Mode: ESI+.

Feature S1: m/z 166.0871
mz:91.055 ab:10 <C7H7+ (loss of C2H5NO2)> | mz:102.049 ab:6 | mz:103.056 ab:100 <C8H7+ (loss of CH5NO2)> | mz:104.058 ab:21 | mz:107.048 ab:6 <C7H7O+ (loss of C2H5NO)> | mz:119.076 ab:8 | mz:120.082 ab:94 <C8H10N+ (loss of CH2O2)> | mz:121.085 ab:17
Which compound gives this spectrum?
[M+H]+ of C9H11NO2; a weak lead is Phenylalanine, NC(Cc1ccccc1)C(=O)O or something close to it. tR 65 s.
Possible structures for C9H11NO2 [M+H]+ (probability): Phenylalanine, NC(Cc1ccccc1)C(=O)O (0.35); not listed (0.65)

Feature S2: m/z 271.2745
mz:95.088 ab:5 | mz:109.104 ab:14 | mz:183.175 ab:7 <C12H23O+ (loss of C4H12N2)> | mz:240.232 ab:100 <C15H30NO+ (loss of CH5N)> | mz:241.235 ab:18 | mz:242.239 ab:4 | mz:254.247 ab:20 <C16H32NO+ (loss of NH3)>
What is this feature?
[M+H]+ of C16H34N2O; a weak lead is N-[3-(methylamino)propyl]dodecanamide, CCCCCCCCCCCC(=O)NCCCNC or something close to it. tR 379 s.
Possible structures for C16H34N2O [M+H]+ (probability): N-[3-(methylamino)propyl]dodecanamide, CCCCCCCCCCCC(=O)NCCCNC (0.66); not listed (0.34)

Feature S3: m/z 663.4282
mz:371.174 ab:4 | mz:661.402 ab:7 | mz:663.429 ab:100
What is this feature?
Best ion formula, uncertain: C32H64NaO12+. This scan alone may not settle the call. tR 500 s.

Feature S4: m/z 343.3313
mz:255.230 ab:8 <C16H31O2+ (loss of C4H12N2)> | mz:282.279 ab:100 <C18H36NO+ (loss of C2H7NO)> | mz:283.282 ab:18 | mz:326.304 ab:10 <C20H40NO2+ (loss of NH3)> | mz:327.312 ab:6
Identity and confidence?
C20H43N2O2+; most likely C20H42N2O2 as [M+H]+. No structure assigned. tR 460 s.
Possible structures for C20H42N2O2 [M+H]+ (probability): N-[2-(2-hydroxyethylamino)ethyl]hexadecanamide, CCCCCCCCCCCCCCCC(=O)NCCNCCO (0.30); CCCCCCCCCCCCCCCC(=O)N(CCN)CCO (in silico) (0.09); not listed (0.61)

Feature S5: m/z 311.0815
mz:92.051 ab:7 | mz:108.046 ab:44 <C6H6NO+> | mz:127.052 ab:4 <C5H7N2O2+> | mz:139.038 ab:5 <C7H7O3+> | mz:141.054 ab:14 <C7H9O3+> | mz:154.063 ab:10 | mz:155.070 ab:9 <C8H11O3+> | mz:156.012 ab:36 <C6H6NO2S+ from *S(=O)(=O)c1ccc(N)cc1> | mz:156.077 ab:100 <C6H10N3O2+ from *Nc1cc(OC)nc(OC)n1> | mz:157.081 ab:7 | mz:173.058 ab:12 | mz:218.024 ab:10 <C6H8N3O4S+ from *S(=O)(=O)Nc1cc(OC)nc(OC)n1> | mz:230.079 ab:6 | mz:245.103 ab:16 <C12H13N4O2+ (loss of H2O2S)> | mz:311.080 ab:16 <C12H15N4O4S+ (precursor)>
Which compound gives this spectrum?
[M+H]+ of C12H14N4O4S, probably Sulfadimethoxine, COc1cc(NS(=O)(=O)c2ccc(N)cc2)nc(OC)n1. Class: Benzene and substituted derivatives. tR 297 s.
Possible structures for C12H14N4O4S [M+H]+ (probability): Sulfadimethoxine, COc1cc(NS(=O)(=O)c2ccc(N)cc2)nc(OC)n1 (0.77); sulphamoprine, COc1cc(OC)nc(NS(=O)(=O)c2ccc(N)cc2)n1 (0.09); Sulfadoxine, COc1ncnc(NS(=O)(=O)c2ccc(N)cc2)c1OC (0.05); not listed (0.09)

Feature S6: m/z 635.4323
mz:133.087 ab:3 <C6H13O3+> | mz:283.263 ab:3 <C18H35O2+> | mz:635.433 ab:100 <C31H64NaO11+ (precursor)>
Which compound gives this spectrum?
C31H64NaO11+; most likely C31H64O11 as [M+Na]+. No structure assigned. Class: Organooxygen compounds. This ion alone may not settle the call. tR 496 s.

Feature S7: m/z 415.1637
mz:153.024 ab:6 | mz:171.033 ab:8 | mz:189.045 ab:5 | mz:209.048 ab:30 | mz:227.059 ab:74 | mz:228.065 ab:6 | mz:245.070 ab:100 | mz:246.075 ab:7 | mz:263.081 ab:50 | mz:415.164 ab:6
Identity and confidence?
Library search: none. Formula candidates: C25H23N2O4+ (94% of fragment height). tR 272 s.

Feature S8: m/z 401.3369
mz:154.932 ab:5 | mz:282.279 ab:100 <C18H36NO+> | mz:283.282 ab:20
Annotation?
[M+H]+ of C22H44N2O4; a weak lead is CCCCCCCCCCCCCCCC(=O)NCCN(CCO)CC(=O)O or something close to it. Class: Carboxylic acids and derivatives. This scan alone may not settle the call. tR 462 s.
Possible structures for C22H44N2O4 [M+H]+ (probability): CCCCCCCCCCCCCCCC(=O)NCCN(CCO)CC(=O)O (0.57); not listed (0.43)

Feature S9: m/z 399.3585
mz:296.295 ab:100 <C19H38NO+> | mz:297.298 ab:15
What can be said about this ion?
[M+H]+ of C23H46N2O3; probably pendecamaine, CCCCCCCCCCCCCCCC(=O)NCCC[N+](C)(C)CC(=O)[O-] or a near isomer. Class: Carboxylic acids and derivatives. tR 472 s.
Possible structures for C23H46N2O3 [M+H]+ (probability): pendecamaine, CCCCCCCCCCCCCCCC(=O)NCCC[N+](C)(C)CC(=O)[O-] (0.80); not listed (0.20)

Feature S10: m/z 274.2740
mz:134.118 ab:9 <C6H16NO2+> | mz:186.223 ab:12 <C12H28N+ (loss of C4H8O2)> | mz:274.275 ab:100 <C16H36NO2+ (precursor)>
Which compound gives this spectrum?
C16H36NO2+; most likely C16H36NO2 as [M]+. No structure assigned. tR 345 s.
Possible structures for C16H36NO2 [M]+ (probability): decyl-[2-(2-hydroxyethoxy)ethyl]-dimethylazanium, CCCCCCCCCC[N+](C)(C)CCOCCO (0.19); decyl-(2-hydroxy-3-methoxypropyl)-dimethylazanium, CCCCCCCCCC[N+](C)(C)CC(O)COC (0.14); CCCCCCCCCC[N+](C)(C)CCC(O)CO (in silico) (0.04); not listed (0.63)

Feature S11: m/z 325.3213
mz:281.295 ab:11 <C18H37N2+ (loss of C2H4O)> | mz:282.304 ab:3 | mz:296.294 ab:14 <C19H38NO+ (loss of CH3N)> | mz:297.299 ab:4 | mz:325.321 ab:100 <C20H41N2O+ (precursor)>
Annotation?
Ion formula C20H41N2O+; adduct and structure open. This scan alone may not settle the call. tR 474 s.
Possible structures (probability): 1-(2-pentadecyl-2,4-dihydroimidazol-3-yl)ethanol, CCCCCCCCCCCCCCCC1N=CCN1C(C)O as [M+H]+ (0.16); 2-(2-pentadecyl-4,5-dihydroimidazol-1-yl)ethanol, CCCCCCCCCCCCCCCC1=NCCN1CCO as [M+H]+ (0.07); CCCCCCCCCCCCCCC1=NCC[N+]1(C)CCO as [M]+ (0.06); not listed (0.71)

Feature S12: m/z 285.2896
mz:183.173 ab:10 <C12H23O+> | mz:240.231 ab:100 <C15H30NO+ (loss of C2H7N)> | mz:241.235 ab:16 | mz:285.292 ab:11 <C17H37N2O+ (precursor)>
Identity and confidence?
[M+H]+ of C17H36N2O; probably N-[3-(Dimethylamino)propyl]dodecanamide, CCCCCCCCCCCC(=O)NCCCN(C)C or a near isomer. Class: Fatty Acyls. tR 383 s.
Possible structures for C17H36N2O [M+H]+ (probability): N-[3-(Dimethylamino)propyl]dodecanamide, CCCCCCCCCCCC(=O)NCCCN(C)C (0.90); not listed (0.10)

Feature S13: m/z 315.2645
mz:155.145 ab:13 <C10H19O+> | mz:212.201 ab:100 <C13H26NO+> | mz:213.203 ab:18
Identity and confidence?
[M+H]+ of C17H34N2O3; best candidate, uncertain: 2-[3-(decanoylamino)propyl-dimethylazaniumyl]acetate, CCCCCCCCCC(=O)NCCC[N+](C)(C)CC(=O)[O-]. tR 334 s.
Possible structures for C17H34N2O3 [M+H]+ (probability): 2-[3-(decanoylamino)propyl-dimethylazaniumyl]acetate, CCCCCCCCCC(=O)NCCC[N+](C)(C)CC(=O)[O-] (0.54); not listed (0.46)

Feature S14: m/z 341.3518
mz:296.294 ab:100 <C19H38NO+ (loss of C2H7N)> | mz:297.297 ab:20 | mz:341.351 ab:14 <C21H45N2O+ (precursor)>
What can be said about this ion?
[M+H]+ of C21H44N2O; probably N-[3-(dimethylamino)propyl]hexadecanamide, CCCCCCCCCCCCCCCC(=O)NCCCN(C)C or a near isomer. Class: Fatty Acyls. tR 476 s.
Possible structures for C21H44N2O [M+H]+ (probability): N-[3-(dimethylamino)propyl]hexadecanamide, CCCCCCCCCCCCCCCC(=O)NCCCN(C)C (0.71); not listed (0.29)

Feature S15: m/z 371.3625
mz:310.310 ab:100 <C20H40NO+ (loss of C2H7NO)> | mz:311.314 ab:17 | mz:354.335 ab:14 <C22H44NO2+ (loss of NH3)>
Identity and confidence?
C22H47N2O2+; most likely C22H46N2O2 as [M+H]+. No structure assigned. tR 502 s.
Possible structures for C22H46N2O2 [M+H]+ (probability): N-[2-(2-hydroxyethylamino)ethyl]octadecanamide, CCCCCCCCCCCCCCCCCC(=O)NCCNCCO (0.30); N-(2-aminoethyl)-N-(2-hydroxyethyl)octadecanamide, CCCCCCCCCCCCCCCCCC(=O)N(CCN)CCO (0.03); not listed (0.67)

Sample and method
Species named by the depositors: Homo sapiens
Instrument: maXis
Material: child mattress dust
Health: no asthma
Data set: Mattress Dust
